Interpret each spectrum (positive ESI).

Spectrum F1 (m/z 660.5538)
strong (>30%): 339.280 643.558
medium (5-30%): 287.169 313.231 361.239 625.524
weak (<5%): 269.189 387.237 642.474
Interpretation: Ion formula C41H74NO5+; adduct and structure open. A better scan would help confirm this. Eluted at 58.7 min.

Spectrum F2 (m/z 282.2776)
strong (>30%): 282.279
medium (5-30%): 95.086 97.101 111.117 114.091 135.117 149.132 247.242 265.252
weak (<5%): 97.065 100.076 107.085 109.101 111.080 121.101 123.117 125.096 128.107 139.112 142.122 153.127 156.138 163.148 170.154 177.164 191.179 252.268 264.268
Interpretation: A weak lead: FA 18:1 amide, C18H35NO, [M+H]+. Estimated probability 0.53. Eluted at 58.5 min.
Assigned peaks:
- 95.086 C7H11+
- 97.065 C6H9O+
- 97.101 C7H13+
- 100.076 C5H10NO+
- 107.085 C8H11+
- 109.101 C8H13+
- 111.080 C7H11O+
- 111.117 C8H15+
- 114.091 C6H12NO+
- 121.101 C9H13+
- 123.117 C9H15+
- 125.096 C8H13O+
- 128.107 C7H14NO+
- 135.117 C10H15+
- 139.112 C9H15O+
- 142.122 C8H16NO+
- 149.132 C11H17+
- 153.127 C10H17O+
- 156.138 C9H18NO+
- 170.154 C10H20NO+
- 247.242 C18H31+
- 252.268 C17H34N+
- 264.268 C18H34N+
- 265.252 C18H33O+
- 282.279 C18H36NO+ (precursor)

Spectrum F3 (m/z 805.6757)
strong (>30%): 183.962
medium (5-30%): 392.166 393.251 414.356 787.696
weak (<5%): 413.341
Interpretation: Ion formula probably C45H94N2O7P+. A better scan would help confirm this. Eluted at 58.4 min.

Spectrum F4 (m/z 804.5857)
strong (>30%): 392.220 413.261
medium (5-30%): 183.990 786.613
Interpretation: Ion formula probably C47H83NO7P+. Likely class: Glycerophospholipids. A better scan would help confirm this. Estimated probability 0.84. Eluted at 58.5 min.

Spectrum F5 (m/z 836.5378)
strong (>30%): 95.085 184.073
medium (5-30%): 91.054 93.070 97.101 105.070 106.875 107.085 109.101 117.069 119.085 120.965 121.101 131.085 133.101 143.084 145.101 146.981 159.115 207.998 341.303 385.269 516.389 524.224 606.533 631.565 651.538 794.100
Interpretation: Ion C46H79NO10P+, likely [M+H]+ of C46H78NO10P; structure open. Likely class: Glycerophospholipids. Estimated probability 0.80. Eluted at 58.4 min.
Assigned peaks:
- 91.054 C7H7+
- 93.070 C7H9+
- 95.085 C7H11+
- 97.101 C7H13+
- 105.070 C8H9+
- 107.085 C8H11+
- 109.101 C8H13+
- 117.069 C9H9+
- 119.085 C9H11+
- 121.101 C9H13+
- 131.085 C10H11+
- 133.101 C10H13+
- 145.101 C11H13+
- 184.073 C5H15NO4P+
- 341.303 C21H41O3+
- 516.389 C28H54NO7+
- 631.565 C41H75O4+

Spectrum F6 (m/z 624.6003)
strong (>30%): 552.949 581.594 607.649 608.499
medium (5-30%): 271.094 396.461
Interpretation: Likely inorganic or metal-containing ion. Estimated probability 0.65. Eluted at 58.4 min.

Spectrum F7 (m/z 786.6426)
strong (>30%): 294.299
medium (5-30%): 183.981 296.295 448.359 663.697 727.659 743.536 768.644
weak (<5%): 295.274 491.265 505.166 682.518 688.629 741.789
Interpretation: Ion formula probably C45H88NO9+. Much of the strong signal is not assigned to this ion. Eluted at 58.6 min.

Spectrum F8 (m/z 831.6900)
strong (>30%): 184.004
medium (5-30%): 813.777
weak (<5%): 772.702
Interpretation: A weak lead: SM 42:1;O3, C47H95N2O7P, [M+H]+. A better scan would help confirm this. Estimated probability 0.66. Eluted at 58.5 min.
Assigned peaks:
- 184.004 C6H5N2O3P+•

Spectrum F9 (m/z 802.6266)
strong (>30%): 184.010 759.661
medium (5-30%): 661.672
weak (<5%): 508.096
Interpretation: Ion formula probably C45H89NO8P+. A better scan would help confirm this. Eluted at 58.5 min.

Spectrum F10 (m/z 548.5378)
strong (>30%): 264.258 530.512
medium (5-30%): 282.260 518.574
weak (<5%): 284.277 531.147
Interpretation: Ion formula C36H70NO2+; adduct and structure open. A better scan would help confirm this. Much of the strong signal is not assigned to this ion. Eluted at 58.2 min.

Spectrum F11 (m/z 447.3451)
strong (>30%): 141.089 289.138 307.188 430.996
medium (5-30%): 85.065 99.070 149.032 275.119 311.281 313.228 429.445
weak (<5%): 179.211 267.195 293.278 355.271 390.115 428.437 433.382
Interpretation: Ion formula probably C28H47O4+. Much of the strong signal is not assigned to this ion. Eluted at 58.6 min.

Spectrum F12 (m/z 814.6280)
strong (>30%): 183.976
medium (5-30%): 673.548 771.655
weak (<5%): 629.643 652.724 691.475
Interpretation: Ion formula probably C46H89NO8P+. A better scan would help confirm this. Estimated probability 0.70. Eluted at 58.3 min.

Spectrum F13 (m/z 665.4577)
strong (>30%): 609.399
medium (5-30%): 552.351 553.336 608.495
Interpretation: Ion formula probably C42H64O4P+. What was isolated is the M+2 isotope of that ion. Eluted at 58.2 min.

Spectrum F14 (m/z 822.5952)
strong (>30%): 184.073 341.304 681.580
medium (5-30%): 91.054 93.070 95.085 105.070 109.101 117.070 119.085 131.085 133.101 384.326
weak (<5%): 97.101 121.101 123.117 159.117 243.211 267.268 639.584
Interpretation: Ion formula probably C47H85NO8P+. Likely class: Glycerophospholipids. Estimated probability 0.80. Eluted at 58.6 min.
Assigned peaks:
- 91.054 C7H7+
- 93.070 C7H9+
- 95.085 C7H11+
- 97.101 C7H13+
- 105.070 C8H9+
- 109.101 C8H13+
- 117.070 C9H9+
- 119.085 C9H11+
- 123.117 C9H15+
- 131.085 C10H11+
- 133.101 C10H13+
- 184.073 C5H15NO4P+
- 243.211 C18H27+
- 341.304 C21H41O3+
- 384.326 C26H42NO+
- 681.580 C45H77O4+

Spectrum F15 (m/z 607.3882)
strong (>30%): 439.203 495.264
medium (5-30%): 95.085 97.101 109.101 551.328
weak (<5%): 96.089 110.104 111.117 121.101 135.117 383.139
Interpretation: Ion C38H56O4P+, likely [M+H]+ of C38H55O4P; structure open. Estimated probability 0.81. Eluted at 58.2 min.
Ranked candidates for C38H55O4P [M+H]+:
- CC(C)(C)c1ccc(OP(=O)(Oc2ccc(C(C)(C)C)cc2C(C)(C)C)Oc2ccc(C(C)(C)C)cc2C(C)(C)C)cc1 (in silico) (15%)
- (2-tert-butylphenyl) bis(2,4-ditert-butylphenyl) phosphate, CC(C)(C)c1ccc(OP(=O)(Oc2ccccc2C(C)(C)C)Oc2ccc(C(C)(C)C)cc2C(C)(C)C)c(C(C)(C)C)c1 (6%)
- none of these (79%)
Assigned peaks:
- 95.085 C7H11+
- 97.101 C7H13+
- 109.101 C8H13+
- 121.101 C9H13+
- 383.139 C22H24O4P+
- 439.203 C26H32O4P+
- 495.264 C30H40O4P+
- 551.328 C34H48O4P+

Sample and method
Source: Mus musculus
MS platform: LTQ Orbitrap Velos
Material: brain cortex
Treatment: wild-type West Nile virus
Extract: MPLEx chloroform/methanol, lipid phase
Strain: C57BL/6J
Time: 4 days
Method: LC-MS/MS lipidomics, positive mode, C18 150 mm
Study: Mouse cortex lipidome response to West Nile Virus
